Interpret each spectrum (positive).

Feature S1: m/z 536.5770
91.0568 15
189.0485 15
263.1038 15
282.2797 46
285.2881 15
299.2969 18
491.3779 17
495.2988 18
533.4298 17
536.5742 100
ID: Best ion formula, uncertain: C36H74NO+. A better scan would help confirm this. Some main peaks are unassigned, so the spectrum may be mixed. tR 9.8 min.

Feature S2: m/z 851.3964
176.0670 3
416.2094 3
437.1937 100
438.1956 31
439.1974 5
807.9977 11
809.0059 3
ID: Best ion formula, uncertain: C48H60NaO12+. tR 6.1 min.

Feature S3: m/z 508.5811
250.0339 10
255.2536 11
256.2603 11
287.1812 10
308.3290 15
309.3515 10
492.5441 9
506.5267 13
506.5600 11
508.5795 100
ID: Best ion formula, uncertain: C35H74N+. A better scan would help confirm this. tR 11.1 min.

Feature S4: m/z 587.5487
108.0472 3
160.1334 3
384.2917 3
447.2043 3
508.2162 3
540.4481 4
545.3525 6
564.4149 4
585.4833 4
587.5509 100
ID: The ion is C36H72N2NaO2+. Another ion of the same compound would help confirm this. tR 10.5 min.

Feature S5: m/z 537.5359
176.0644 11
256.2635 13 C16H34NO+
281.3332 9
282.2805 100 C18H36NO+
282.3477 10
283.2805 19
284.2920 19 C18H38NO+
299.3029 14 C18H39N2O+
492.5558 11
499.2810 14
ID: Tentatively N-[2-(hexadecanoylamino)ethyl]hexadecanamide, CCCCCCCCCCCCCCCC(=O)NCCNC(=O)CCCCCCCCCCCCCCC or a related isomer (C34H68N2O2, [M+H]+). A better scan would help confirm this. tR 10.4 min.
Structure candidates for C34H68N2O2 [M+H]+, most likely first: N-[2-(hexadecanoylamino)ethyl]hexadecanamide, CCCCCCCCCCCCCCCC(=O)NCCNC(=O)CCCCCCCCCCCCCCC: 0.32 | none of these: 0.68

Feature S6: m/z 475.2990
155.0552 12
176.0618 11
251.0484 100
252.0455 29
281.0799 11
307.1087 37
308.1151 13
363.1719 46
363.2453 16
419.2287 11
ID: Best ion formula, uncertain: C28H44O4P+. tR 8.3 min.

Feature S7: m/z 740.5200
109.0994 14 C8H13+
120.9656 22
164.0078 13
184.0723 100
185.0754 18
600.4999 18 C38H66NO4+ (loss of C3H9O4P)
601.5176 32 C39H69O4+ (loss of C2H6NO4P)
602.5397 12
603.5367 60 C39H71O4+ (loss of C2H4NO4P)
604.5469 20
ID: Best ion formula, uncertain: C41H75NO8P+. Likely class: Glycerophospholipids. tR 8.9 min.

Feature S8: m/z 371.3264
85.0988 11
124.1135 10
205.9657 10
211.2147 11 C13H27N2+ (loss of C8H16O3)
214.9307 11
268.2602 100 C17H34NO+ (loss of C4H9NO2)
269.2642 14
271.2067 9
325.3280 10
349.9351 10
ID: Best ion formula, uncertain: C21H43N2O3+. tR 6.1 min.

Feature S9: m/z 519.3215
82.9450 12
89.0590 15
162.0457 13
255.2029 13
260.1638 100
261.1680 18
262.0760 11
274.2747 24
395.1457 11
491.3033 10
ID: The ion at 260.1638 would be the monomer if this is a proton-bound dimer. Fragments with one fitting formula: 89.0590 C4H9O2+. Commonly read as 89.0590 (polyethylene glycol unit), though other structures fit. tR 5.6 min.

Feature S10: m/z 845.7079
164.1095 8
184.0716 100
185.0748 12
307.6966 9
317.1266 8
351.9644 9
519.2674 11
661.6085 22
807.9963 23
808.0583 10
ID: Tentatively the lipid PC O-40:2 (C48H94NO7P, [M+NH4]+). tR 8.3 min.

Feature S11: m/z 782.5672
140.0692 14 C7H10NO2+
146.9815 41
184.0727 100
185.0781 23
597.4871 17
599.4942 17
656.4097 14
666.4778 22 C38H69NO6P+ (loss of C6H12O2)
693.9991 17
780.5457 24
ID: Likely the lipid PC 36:4 (C44H80NO8P, [M+H]+). tR 8.0 min.

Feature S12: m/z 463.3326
224.0723 4
239.0818 21 C14H11N2O2+
240.0831 5
251.0824 100 C15H11N2O2+
252.0862 33
253.0899 9
350.1990 20
351.2062 39 C22H27N2O2+ (loss of C8H16)
352.2082 12
463.3330 12 precursor
ID: Tentatively 1,4-bis(octylamino)anthracene-9,10-dione, CCCCCCCCNc1ccc(NCCCCCCCC)c2c1C(=O)c1ccccc1C2=O or a related isomer (C30H42N2O2, [M+H]+). Likely class: Anthracenes. tR 11.3 min.
Structure candidates for C30H42N2O2 [M+H]+, most likely first: 1,4-bis(2-ethylhexylamino)anthracene-9,10-dione, CCCCC(CC)CNc1ccc(NCC(CC)CCCC)c2c1C(=O)c1ccccc1C2=O: 0.30 | 1,4-bis(octylamino)anthracene-9,10-dione, CCCCCCCCNc1ccc(NCCCCCCCC)c2c1C(=O)c1ccccc1C2=O: 0.15 | none of these: 0.55

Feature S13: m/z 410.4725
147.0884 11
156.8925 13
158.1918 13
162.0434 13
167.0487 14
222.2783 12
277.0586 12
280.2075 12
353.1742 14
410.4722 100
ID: Best ion formula, uncertain: C28H60N+. A better scan would help confirm this. Some main peaks are unassigned, so the spectrum may be mixed. tR 11.4 min.

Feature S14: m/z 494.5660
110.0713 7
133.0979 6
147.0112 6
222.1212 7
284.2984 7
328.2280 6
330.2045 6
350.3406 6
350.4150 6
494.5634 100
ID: Best ion formula, uncertain: C34H72N+. A better scan would help confirm this. tR 9.3 min.

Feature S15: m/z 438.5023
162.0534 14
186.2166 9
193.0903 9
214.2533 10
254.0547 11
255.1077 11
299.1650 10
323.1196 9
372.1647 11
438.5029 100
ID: Best ion formula, uncertain: C30H64N+. A better scan would help confirm this. tR 12.3 min.

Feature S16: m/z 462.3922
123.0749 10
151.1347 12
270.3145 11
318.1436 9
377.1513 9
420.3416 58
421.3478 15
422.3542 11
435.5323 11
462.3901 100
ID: The ion is C27H53NNaO3+. Another ion of the same compound would help confirm this. tR 10.5 min.

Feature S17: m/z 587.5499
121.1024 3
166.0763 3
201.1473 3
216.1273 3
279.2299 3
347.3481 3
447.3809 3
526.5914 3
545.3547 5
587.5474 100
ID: The ion is C36H72N2NaO2+. Another ion of the same compound would help confirm this. tR 10.5 min.

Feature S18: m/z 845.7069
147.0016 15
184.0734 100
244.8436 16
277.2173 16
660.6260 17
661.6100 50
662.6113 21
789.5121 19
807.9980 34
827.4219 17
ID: Best ion formula, uncertain: C48H98N2O7P+. A better scan would help confirm this. tR 8.3 min.

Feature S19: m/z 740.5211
164.0092 15 C4H7NO4P+
175.1423 15
184.0740 100
306.2825 16
598.5044 15
599.4955 43
600.5054 14 C35H71NO4P+ (loss of C6H4O4)
601.5116 32
603.5294 72
738.5089 16
ID: Best ion formula, uncertain: C41H75NO8P+. Likely class: Glycerophospholipids. tR 8.9 min.

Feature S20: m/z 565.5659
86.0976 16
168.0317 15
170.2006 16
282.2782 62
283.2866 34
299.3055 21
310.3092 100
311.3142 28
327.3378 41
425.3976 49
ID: Best ion formula, uncertain: C36H73N2O2+. tR 10.3 min.

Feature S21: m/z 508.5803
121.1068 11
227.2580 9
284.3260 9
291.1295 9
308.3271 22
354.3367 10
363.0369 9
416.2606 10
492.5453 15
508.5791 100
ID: Best ion formula, uncertain: C35H74N+. tR 11.0 min.

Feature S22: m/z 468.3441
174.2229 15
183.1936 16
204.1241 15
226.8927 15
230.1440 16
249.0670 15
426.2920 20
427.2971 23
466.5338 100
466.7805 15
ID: Best ion formula, uncertain: C28H47NNaO3+. Another ion of the same compound would help confirm this. Some main peaks are unassigned, so the spectrum may be mixed. tR 9.8 min.

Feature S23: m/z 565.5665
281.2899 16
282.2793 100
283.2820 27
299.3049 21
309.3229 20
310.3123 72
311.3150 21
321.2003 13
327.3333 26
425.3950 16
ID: Best ion formula, uncertain: C36H73N2O2+. tR 10.4 min.

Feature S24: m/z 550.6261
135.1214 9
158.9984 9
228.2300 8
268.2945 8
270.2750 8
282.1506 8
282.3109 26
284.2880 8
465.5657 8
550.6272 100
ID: Best ion formula, uncertain: C38H80N+. A better scan would help confirm this. tR 12.0 min.

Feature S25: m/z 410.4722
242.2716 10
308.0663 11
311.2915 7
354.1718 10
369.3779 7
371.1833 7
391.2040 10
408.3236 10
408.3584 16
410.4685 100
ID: Best ion formula, uncertain: C28H60N+. A better scan would help confirm this. tR 10.7 min.

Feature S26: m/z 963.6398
175.1322 15 C9H19O3+
231.8905 7
341.3043 23
342.3052 11
421.2966 7
464.3128 20
465.3098 8
482.3252 100
483.3265 45
484.3372 16
ID: Best ion formula, uncertain: C46H97N2O14P2+. A better scan would help confirm this. tR 7.3 min.

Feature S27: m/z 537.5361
194.8178 8
236.1995 7 C15H26NO+
264.2706 13
281.2981 18
282.2794 100 C18H36NO+
283.2806 28
299.3071 23 C18H39N2O+
310.3057 14
311.3198 9
338.3417 8 C22H44NO+ (loss of C12H25NO)
ID: Best ion formula, uncertain: C34H69N2O2+. tR 10.5 min.
Structure candidates for C34H68N2O2 [M+H]+, most likely first: N-[2-(hexadecanoylamino)ethyl]hexadecanamide, CCCCCCCCCCCCCCCC(=O)NCCNC(=O)CCCCCCCCCCCCCCC: 0.29 | none of these: 0.71

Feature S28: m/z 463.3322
239.0809 22 C14H11N2O2+
240.0849 5
251.0819 100 C15H11N2O2+
252.0855 28
294.1357 6
334.1826 7
350.1989 26
351.2064 40 C22H27N2O2+ (loss of C8H16)
352.2105 10
463.3320 18 precursor
ID: Tentatively 1,4-bis(octylamino)anthracene-9,10-dione, CCCCCCCCNc1ccc(NCCCCCCCC)c2c1C(=O)c1ccccc1C2=O or a related isomer (C30H42N2O2, [M+H]+). Likely class: Anthracenes. tR 11.2 min.
Structure candidates for C30H42N2O2 [M+H]+, most likely first: 1,4-bis(octylamino)anthracene-9,10-dione, CCCCCCCCNc1ccc(NCCCCCCCC)c2c1C(=O)c1ccccc1C2=O: 0.26 | 1,4-bis(2-ethylhexylamino)anthracene-9,10-dione, CCCCC(CC)CNc1ccc(NCC(CC)CCCC)c2c1C(=O)c1ccccc1C2=O: 0.26 | none of these: 0.48

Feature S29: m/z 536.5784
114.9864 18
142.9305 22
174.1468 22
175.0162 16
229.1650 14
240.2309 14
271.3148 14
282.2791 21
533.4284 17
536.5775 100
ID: Best ion formula, uncertain: C36H74NO+. A better scan would help confirm this. Some main peaks are unassigned, so the spectrum may be mixed. tR 9.9 min.

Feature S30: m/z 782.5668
86.0930 8
124.9965 9
184.0721 100
521.5128 9
539.2333 8
574.4900 8 C33H69NO4P+
666.4734 19
723.4982 9 C41H72O8P+ (loss of C3H9N)
725.5392 10 C42H78O7P+ (loss of C2H3NO)
780.5546 9
ID: Likely the lipid PC 36:4 (C44H80NO8P, [M+H]+). tR 8.0 min.

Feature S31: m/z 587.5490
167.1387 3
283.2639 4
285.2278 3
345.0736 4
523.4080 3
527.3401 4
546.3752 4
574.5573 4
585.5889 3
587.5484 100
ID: The ion is C36H72N2NaO2+. Another ion of the same compound would help confirm this. tR 10.4 min.

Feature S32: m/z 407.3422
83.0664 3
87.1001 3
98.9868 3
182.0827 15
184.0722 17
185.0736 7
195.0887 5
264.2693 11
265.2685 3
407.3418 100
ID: Unknown. tR 8.6 min.

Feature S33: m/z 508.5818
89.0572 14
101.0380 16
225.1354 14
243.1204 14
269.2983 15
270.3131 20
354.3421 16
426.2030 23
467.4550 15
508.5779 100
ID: Best ion formula, uncertain: C35H74N+. A better scan would help confirm this. Some main peaks are unassigned, so the spectrum may be mixed. tR 10.8 min.

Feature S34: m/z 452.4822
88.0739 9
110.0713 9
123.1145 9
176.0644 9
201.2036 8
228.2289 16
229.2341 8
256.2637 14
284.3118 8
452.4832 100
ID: Best ion formula, uncertain: C30H62NO+. A better scan would help confirm this. tR 10.9 min.

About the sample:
Study organism: Homo sapiens
MS platform: maXis
Preparation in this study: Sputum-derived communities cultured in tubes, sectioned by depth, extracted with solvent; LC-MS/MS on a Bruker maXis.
Study design: Cultured microbial communities from cystic fibrosis sputum were grown in tubes and sectioned along an oxygen gradient. Tubes were treated with antibiotics (tobramycin) or left untreated, and sections were profiled by LC-MS.
Treatment: untreated
Material: sputum culture section
Study: 3D WinCF Tubes
